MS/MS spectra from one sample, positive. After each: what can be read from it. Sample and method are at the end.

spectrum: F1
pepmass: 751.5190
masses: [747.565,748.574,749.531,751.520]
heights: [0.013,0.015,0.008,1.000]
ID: Tentative composition C37H76NaO13+. This ion alone may not settle the call. Observed at 6.6 min.

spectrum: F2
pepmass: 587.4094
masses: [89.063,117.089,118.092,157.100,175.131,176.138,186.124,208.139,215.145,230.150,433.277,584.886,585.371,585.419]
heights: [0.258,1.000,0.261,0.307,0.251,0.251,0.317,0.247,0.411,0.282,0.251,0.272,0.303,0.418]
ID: Low-mass fragments fit 157.100 C12H13+. Observed at 6.8 min.

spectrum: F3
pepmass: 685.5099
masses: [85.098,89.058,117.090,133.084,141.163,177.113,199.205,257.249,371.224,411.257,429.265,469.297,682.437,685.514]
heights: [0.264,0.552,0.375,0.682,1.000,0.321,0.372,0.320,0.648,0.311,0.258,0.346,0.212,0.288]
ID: Tentative composition C35H73O12+. This scan alone may not settle the call. Observed at 6.6 min.

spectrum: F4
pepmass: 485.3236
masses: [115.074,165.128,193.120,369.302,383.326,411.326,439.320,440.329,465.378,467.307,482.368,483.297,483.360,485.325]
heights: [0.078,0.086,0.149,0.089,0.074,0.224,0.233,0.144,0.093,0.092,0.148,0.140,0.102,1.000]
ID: The ion is C30H45O5+. This scan alone may not settle the call. Observed at 6.6 min.

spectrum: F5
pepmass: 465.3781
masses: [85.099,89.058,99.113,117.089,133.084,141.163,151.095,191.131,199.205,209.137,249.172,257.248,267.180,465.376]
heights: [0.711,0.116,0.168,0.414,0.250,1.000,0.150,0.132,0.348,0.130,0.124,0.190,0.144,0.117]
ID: Tentative composition C25H53O7+. This scan alone may not settle the call. Observed at 6.7 min.

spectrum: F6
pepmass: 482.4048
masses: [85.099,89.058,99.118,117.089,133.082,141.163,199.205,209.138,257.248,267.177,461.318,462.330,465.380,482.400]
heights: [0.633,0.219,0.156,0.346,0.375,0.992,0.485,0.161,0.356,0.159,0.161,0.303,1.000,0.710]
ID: Low-mass fragments fit 141.163 C10H21+. Observed at 6.7 min.

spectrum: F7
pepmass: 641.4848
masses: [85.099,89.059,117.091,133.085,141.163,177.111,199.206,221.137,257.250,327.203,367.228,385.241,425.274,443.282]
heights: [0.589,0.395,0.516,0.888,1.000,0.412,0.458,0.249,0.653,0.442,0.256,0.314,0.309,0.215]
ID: Tentative composition C33H69O11+. This scan alone may not settle the call. Observed at 6.6 min.
Chance of each structure for C33H68O11 [M+H]+: C13-Alcohol-10-ethoxylate, CCCCCCCCCCCCCOCCOCCOCCOCCOCCOCCOCCOCCOCCOCCO (0.10); something else (0.90)

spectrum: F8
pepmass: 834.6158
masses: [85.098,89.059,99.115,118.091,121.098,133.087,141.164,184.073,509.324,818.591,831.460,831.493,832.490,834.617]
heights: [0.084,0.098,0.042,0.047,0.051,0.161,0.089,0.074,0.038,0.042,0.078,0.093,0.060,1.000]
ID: Low-mass fragments fit 141.164 C10H21+, 89.059 C4H9O2+. Possible markers: 89.059 (polyethylene glycol unit). Observed at 6.6 min.

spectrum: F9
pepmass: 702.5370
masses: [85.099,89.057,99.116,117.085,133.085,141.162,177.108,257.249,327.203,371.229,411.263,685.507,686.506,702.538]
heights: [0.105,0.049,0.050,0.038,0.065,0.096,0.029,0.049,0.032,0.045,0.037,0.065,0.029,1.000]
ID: Tentative composition C35H76NO12+. Observed at 6.6 min.

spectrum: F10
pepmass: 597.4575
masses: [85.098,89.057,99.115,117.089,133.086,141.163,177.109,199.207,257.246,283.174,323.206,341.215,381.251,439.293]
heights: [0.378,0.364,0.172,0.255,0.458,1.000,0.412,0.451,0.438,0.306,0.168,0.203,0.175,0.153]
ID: The ion is C31H65O10+. This scan alone may not settle the call. Observed at 6.7 min.

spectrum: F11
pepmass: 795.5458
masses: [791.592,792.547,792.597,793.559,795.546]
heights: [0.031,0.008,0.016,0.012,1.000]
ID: Tentative composition C39H80NaO14+. This ion alone may not settle the call. Observed at 6.6 min.

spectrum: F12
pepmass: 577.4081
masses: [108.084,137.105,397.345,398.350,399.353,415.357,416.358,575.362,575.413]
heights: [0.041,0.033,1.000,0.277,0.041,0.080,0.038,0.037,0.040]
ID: Losses from the precursor: C6H12O6 to 397.345. Tentative composition C34H57O7+. This scan alone may not settle the call. Observed at 6.8 min.
Chance of each structure for C34H56O7 [M+H]+: CC1CCC2(CC3CC4C5CCC6CC(OC7OC(CO)C(O)C(O)C7O)CCC6(C)C5CCC4(C)C3C2C)OC1 (0.10); CC(C)C(C)CCC(C)C1CCC2C3CC=C4CC(OC5OC(CO)C(O)C(O)C5O)CCC4(C)C3C(=O)CC12C (0.09); something else (0.81)

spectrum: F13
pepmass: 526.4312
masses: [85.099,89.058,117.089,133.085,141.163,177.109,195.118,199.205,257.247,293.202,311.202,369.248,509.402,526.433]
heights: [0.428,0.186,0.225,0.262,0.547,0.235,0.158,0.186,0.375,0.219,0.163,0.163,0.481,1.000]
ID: C27H60NO8+; most likely C27H56O8 as [M+NH4]+. No structure assigned. Observed at 6.7 min.

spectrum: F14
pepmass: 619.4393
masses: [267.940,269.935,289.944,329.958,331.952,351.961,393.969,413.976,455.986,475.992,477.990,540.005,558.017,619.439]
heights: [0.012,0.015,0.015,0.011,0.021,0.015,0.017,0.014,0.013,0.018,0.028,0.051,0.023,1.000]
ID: The ion is C31H64NaO10+. This ion alone may not settle the call. Observed at 6.7 min.

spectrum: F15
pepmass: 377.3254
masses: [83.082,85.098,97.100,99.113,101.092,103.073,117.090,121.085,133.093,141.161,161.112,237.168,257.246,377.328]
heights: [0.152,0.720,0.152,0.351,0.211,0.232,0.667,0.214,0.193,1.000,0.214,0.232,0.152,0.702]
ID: Low-mass fragments fit 121.085 C5H13O3+, 97.100 C7H13+. Observed at 6.8 min.

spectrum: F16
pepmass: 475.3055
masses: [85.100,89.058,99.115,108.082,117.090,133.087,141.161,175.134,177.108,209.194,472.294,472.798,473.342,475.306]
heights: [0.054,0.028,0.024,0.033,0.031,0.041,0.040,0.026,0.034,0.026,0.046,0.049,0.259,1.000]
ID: Unassigned. Observed at 6.6 min.

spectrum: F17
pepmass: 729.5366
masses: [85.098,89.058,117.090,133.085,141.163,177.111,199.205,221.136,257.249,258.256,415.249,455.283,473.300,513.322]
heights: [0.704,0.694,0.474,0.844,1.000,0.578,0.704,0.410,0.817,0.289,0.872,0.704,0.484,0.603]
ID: Tentative composition C37H77O13+. This scan alone may not settle the call. Observed at 6.6 min.

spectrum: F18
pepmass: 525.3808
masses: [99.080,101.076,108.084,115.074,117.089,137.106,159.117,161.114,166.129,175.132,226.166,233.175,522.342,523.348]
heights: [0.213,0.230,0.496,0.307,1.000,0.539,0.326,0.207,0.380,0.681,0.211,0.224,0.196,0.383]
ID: Low-mass fragments fit 99.080 C6H11O+. Observed at 6.6 min.

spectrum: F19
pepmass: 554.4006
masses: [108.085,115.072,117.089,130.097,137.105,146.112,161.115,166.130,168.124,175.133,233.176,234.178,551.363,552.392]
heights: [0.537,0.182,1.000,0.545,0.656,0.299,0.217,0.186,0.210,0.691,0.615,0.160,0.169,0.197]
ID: Low-mass fragments fit 168.124 C7H14N5+, 130.097 C5H12N3O+. Observed at 6.8 min.

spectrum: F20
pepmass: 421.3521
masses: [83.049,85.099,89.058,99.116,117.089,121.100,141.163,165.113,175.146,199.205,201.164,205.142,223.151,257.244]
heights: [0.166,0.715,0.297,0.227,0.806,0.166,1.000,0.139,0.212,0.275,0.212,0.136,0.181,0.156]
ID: Tentative composition C23H49O6+. This scan alone may not settle the call. Observed at 6.7 min.

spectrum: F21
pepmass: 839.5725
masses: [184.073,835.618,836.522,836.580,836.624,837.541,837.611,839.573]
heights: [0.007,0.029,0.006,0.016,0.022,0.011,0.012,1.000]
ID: Tentative composition C41H84NaO15+. This ion alone may not settle the call. Observed at 6.6 min.

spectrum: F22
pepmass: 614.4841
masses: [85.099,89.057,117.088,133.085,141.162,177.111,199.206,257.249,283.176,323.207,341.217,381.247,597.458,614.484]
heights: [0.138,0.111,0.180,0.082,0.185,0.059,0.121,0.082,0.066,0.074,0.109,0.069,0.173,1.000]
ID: Losses from the precursor: NH3 to 597.458. Tentative composition C31H68NO10+. This scan alone may not settle the call. Observed at 6.7 min.

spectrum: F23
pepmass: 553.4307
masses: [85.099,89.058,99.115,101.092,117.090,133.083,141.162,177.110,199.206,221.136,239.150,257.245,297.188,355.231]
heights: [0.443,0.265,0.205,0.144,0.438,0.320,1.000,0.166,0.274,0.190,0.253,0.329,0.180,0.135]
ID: Tentative composition C29H61O9+. This scan alone may not settle the call. Observed at 6.7 min.

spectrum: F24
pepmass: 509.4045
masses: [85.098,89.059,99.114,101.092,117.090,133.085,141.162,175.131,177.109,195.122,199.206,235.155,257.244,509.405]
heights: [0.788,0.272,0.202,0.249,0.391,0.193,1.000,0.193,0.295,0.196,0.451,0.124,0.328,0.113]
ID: Tentative composition C27H57O8+. This scan alone may not settle the call. Some main peaks are unassigned, so the spectrum may be mixed. Observed at 6.7 min.

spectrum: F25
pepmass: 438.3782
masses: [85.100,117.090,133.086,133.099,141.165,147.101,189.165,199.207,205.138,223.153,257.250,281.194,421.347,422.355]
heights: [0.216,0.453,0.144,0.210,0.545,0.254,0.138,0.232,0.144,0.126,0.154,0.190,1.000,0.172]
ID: The ion is C23H52NO6+. This scan alone may not settle the call. Observed at 6.7 min.

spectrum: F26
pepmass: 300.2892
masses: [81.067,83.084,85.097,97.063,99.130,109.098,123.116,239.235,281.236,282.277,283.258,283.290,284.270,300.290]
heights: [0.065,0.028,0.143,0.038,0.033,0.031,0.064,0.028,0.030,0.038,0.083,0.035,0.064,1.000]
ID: The ion is C18H38NO2+. Observed at 6.6 min.

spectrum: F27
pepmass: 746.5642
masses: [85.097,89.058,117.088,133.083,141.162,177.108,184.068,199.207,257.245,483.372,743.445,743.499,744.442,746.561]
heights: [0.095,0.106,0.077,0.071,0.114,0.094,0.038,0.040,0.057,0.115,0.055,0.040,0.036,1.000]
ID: Tentative composition C37H80NO13+. This scan alone may not settle the call. Observed at 6.6 min.

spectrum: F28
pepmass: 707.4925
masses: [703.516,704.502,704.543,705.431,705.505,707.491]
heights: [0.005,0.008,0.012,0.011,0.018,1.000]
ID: Tentative composition C35H72NaO12+. This ion alone may not settle the call. Observed at 6.6 min.

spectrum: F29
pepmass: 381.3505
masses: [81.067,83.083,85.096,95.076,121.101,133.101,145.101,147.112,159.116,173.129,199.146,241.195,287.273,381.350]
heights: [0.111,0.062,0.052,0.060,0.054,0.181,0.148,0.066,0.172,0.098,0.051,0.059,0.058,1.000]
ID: Tentative composition C28H45+. Observed at 6.7 min.
